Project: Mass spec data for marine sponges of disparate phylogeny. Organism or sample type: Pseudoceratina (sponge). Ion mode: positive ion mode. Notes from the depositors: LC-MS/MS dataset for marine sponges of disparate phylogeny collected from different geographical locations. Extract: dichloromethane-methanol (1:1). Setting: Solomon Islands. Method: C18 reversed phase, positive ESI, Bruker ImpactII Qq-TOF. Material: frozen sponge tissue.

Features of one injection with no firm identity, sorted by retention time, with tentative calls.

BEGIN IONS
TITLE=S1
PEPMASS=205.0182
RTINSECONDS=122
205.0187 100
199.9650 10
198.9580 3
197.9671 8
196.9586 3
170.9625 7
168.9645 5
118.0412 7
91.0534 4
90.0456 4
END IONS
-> Reads as inorganic or metal-containing ion. A better scan would help confirm this. Confidence 0.77.

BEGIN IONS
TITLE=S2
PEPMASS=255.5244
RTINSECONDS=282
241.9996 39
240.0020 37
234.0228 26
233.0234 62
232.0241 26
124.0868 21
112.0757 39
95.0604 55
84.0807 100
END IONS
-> No formula scored well. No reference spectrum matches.

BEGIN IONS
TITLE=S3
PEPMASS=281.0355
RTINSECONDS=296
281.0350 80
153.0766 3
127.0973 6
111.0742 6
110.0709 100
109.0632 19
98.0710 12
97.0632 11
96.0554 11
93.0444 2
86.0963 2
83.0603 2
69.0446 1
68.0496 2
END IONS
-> Tentative formulas, best first: C8H14N2O5PS+ (score 0.15, explains 87%). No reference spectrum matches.
